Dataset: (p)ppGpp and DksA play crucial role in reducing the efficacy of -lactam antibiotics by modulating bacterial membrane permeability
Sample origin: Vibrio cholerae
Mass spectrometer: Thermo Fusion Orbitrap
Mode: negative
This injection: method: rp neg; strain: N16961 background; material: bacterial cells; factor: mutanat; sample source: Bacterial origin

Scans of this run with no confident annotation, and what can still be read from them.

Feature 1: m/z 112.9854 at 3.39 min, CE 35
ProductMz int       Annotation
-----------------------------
102.1941  2
92.7205   2
84.9903   5         CF3O- (loss of CO)
78.6770   2
68.9954   100       CF3- (loss of CO2)
62.7610   2
62.0395   2
61.8536   2
53.5904   2
51.1905   2
Annotation?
[M-H]- of C2HF3O2; best candidate, uncertain: Trifluoroacetic acid, O=C(O)C(F)(F)F. Estimated probability 0.51.
Chance of each structure for C2HF3O2 [M-H]-: Trifluoroacetic acid, O=C(O)C(F)(F)F: 0.51 | something else: 0.49

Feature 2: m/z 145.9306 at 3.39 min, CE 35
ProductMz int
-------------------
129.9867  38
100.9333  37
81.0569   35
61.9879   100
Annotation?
Likely inorganic or metal-containing ion. Estimated probability 0.65.

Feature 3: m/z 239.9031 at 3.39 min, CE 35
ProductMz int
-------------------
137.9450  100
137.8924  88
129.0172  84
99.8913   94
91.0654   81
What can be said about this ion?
Likely inorganic or metal-containing ion. Estimated probability 0.65.

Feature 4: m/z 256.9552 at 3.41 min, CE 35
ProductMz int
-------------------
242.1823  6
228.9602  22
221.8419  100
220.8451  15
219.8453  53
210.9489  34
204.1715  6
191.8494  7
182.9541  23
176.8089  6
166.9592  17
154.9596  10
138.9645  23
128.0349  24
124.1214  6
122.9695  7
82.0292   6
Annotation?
Likely inorganic or metal-containing ion. Estimated probability 0.80.

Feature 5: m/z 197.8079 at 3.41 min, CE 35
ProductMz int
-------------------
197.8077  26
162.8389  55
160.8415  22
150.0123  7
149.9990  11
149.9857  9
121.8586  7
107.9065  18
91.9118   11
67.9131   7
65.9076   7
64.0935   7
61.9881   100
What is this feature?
Likely inorganic or metal-containing ion. This scan alone may not settle the call. Estimated probability 0.78.

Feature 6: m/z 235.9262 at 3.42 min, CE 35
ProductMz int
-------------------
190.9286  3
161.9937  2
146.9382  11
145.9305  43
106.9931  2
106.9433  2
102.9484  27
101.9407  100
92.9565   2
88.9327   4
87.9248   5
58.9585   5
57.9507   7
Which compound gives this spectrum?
Likely inorganic or metal-containing ion. Estimated probability 0.80.

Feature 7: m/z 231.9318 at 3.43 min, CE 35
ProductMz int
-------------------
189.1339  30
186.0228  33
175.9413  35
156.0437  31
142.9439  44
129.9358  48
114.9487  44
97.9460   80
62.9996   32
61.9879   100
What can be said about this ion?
Likely inorganic or metal-containing ion. Estimated probability 0.80.

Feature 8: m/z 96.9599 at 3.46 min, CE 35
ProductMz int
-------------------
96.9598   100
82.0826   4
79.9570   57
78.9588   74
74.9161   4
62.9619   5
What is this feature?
Likely inorganic or metal-containing ion. This scan alone may not settle the call. Estimated probability 0.78.

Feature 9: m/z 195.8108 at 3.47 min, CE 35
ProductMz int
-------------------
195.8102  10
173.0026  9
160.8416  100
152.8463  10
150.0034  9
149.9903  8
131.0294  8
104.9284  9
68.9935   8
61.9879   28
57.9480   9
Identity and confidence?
Likely inorganic or metal-containing ion. Estimated probability 0.80.

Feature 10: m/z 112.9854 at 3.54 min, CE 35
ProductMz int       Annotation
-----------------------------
110.0350  2
88.3196   2
87.4720   2
83.7446   3
81.8016   2
71.5423   2
68.9954   100       CF3- (loss of CO2)
54.4946   2
53.1370   2
50.5270   2
What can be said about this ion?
Likely Trifluoroacetic acid, O=C(O)C(F)(F)F (C2HF3O2, [M-H]-). Class: Carboxylic acids and derivatives. This scan alone may not settle the call. Estimated probability 0.77.
Chance of each structure for C2HF3O2 [M-H]-: Trifluoroacetic acid, O=C(O)C(F)(F)F: 0.77 | something else: 0.23

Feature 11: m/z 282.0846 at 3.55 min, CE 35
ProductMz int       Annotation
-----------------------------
282.0843  34        C10H12N5O5- precursor
219.8455  4
150.0417  100       C5H4N5O-
137.0017  2
133.0152  51
108.0201  4
107.0360  11        C4H3N4-
What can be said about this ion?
Likely Guanosine, Nc1nc2c(ncn2C2OC(CO)C(O)C2O)c(=O)[nH]1 (C10H13N5O5, [M-H]-). Estimated probability 0.81.
Chance of each structure for C10H13N5O5 [M-H]-: Guanosine, Nc1nc2c(ncn2C2OC(CO)C(O)C2O)c(=O)[nH]1: 0.81 | something else: 0.19

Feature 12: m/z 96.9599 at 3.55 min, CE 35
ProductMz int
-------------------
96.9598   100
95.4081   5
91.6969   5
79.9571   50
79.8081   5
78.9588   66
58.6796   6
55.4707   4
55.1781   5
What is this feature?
Likely inorganic or metal-containing ion. This scan alone may not settle the call. Estimated probability 0.78.

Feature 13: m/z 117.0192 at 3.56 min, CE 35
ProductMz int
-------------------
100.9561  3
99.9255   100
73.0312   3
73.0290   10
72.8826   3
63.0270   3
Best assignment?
The ion is C4H5O4-. Much of the strong signal is not assigned to this ion. The spectrum may be mixed.

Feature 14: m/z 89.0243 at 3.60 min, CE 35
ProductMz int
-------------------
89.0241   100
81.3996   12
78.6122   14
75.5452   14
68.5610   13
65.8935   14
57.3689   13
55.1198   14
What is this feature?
Tentative composition C3H5O3-. May be an in-source fragment.

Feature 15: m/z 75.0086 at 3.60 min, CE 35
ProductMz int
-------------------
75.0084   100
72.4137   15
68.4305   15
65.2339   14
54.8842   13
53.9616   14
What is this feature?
The ion is C2H3O3-. This scan alone may not settle the call.

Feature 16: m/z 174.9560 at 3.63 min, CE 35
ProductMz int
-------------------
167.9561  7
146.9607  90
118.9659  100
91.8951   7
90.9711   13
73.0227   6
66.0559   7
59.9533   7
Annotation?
Reads as calcium adduct ion (CaC3H3O6-). Estimated probability 0.89.
